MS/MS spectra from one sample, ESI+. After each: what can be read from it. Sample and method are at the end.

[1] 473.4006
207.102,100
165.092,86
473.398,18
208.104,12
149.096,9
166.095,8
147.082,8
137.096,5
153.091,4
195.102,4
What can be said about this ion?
Tentatively alpha-TOCHOPHERYL ACETATE, CC(=O)Oc1c(C)c(C)c2c(c1C)CCC(C)(CCCC(C)CCCC(C)CCCC(C)C)O2 or a related isomer (C31H52O3, [M+H]+). Likely class: Prenol lipids. tR 631 s.
Peak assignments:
- m/z 137.096 C9H13O+
- m/z 149.096 C10H13O+
- m/z 153.091 C9H13O2+
- m/z 195.102 C11H15O3+
- m/z 207.102 C12H15O3+
- m/z 473.398 C31H53O3+ precursor
Structure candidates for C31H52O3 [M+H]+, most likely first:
- alpha-TOCHOPHERYL ACETATE, CC(=O)Oc1c(C)c(C)c2c(c1C)CCC(C)(CCCC(C)CCCC(C)CCCC(C)C)O2 (68%)
- CC(=O)Oc1c(C)c(C)c2c(c1C)CCC(C)(CCCCC(C)CCCC(C)CCC(C)C)O2 (3%)
- not listed (29%)

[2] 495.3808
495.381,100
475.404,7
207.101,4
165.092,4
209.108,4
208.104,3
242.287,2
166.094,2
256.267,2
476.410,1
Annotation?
Ion formula probably C31H52NaO3+. tR 637 s.

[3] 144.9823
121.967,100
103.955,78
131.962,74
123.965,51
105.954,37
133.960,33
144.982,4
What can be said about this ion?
Reads as inorganic or metal-containing ion. tR 647 s.

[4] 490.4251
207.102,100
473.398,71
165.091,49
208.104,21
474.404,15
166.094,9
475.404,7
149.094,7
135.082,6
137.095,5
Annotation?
Likely alpha-TOCHOPHERYL ACETATE, CC(=O)Oc1c(C)c(C)c2c(c1C)CCC(C)(CCCC(C)CCCC(C)CCCC(C)C)O2 or a close isomer (C31H52O3, [M+NH4]+). Likely class: Prenol lipids. tR 653 s.
Peak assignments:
- m/z 165.091 C10H13O2+
- m/z 207.102 C12H15O3+
- m/z 473.398 C31H53O3+ (NH3 lost)
- m/z 474.404 C31H54O3+•
Structure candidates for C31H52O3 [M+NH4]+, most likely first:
- alpha-TOCHOPHERYL ACETATE, CC(=O)Oc1c(C)c(C)c2c(c1C)CCC(C)(CCCC(C)CCCC(C)CCCC(C)C)O2 (79%)
- not listed (21%)

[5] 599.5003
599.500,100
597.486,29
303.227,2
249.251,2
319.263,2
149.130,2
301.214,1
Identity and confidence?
Composition C37H68NaO4+; not identified further. A better scan would help confirm this. tR 689 s.

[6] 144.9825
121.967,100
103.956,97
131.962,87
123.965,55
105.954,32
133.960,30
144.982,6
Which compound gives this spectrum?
Reads as inorganic or metal-containing ion. tR 678 s.

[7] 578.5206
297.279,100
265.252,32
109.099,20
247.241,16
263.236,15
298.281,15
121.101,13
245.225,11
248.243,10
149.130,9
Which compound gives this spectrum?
Ion formula probably C37H69O4+. What was isolated is the M+1 isotope of that ion. tR 687 s.

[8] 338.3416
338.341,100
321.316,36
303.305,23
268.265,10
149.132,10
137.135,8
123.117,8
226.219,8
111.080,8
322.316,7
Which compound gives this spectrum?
Likely the lipid FA 22:1 amide (C22H43NO, [M+H]+). tR 669 s.
Peak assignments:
- m/z 111.080 C7H11O+
- m/z 123.117 C9H15+
- m/z 149.132 C11H17+ (C11H27NO lost)
- m/z 268.265 C17H34NO+ (C5H10 lost)
- m/z 303.305 C22H39+ (H2O + NH3 lost)
- m/z 321.316 C22H41O+ (NH3 lost)
- m/z 338.341 C22H44NO+ precursor

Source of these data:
Instrument: maXis
Study design: Fecal samples from people with cystic fibrosis were profiled by LC-MS for GNPS analysis.
Run type: blank
Data set: CF Fecal study
Keywords: cystic fibrosis, fecal
Accession: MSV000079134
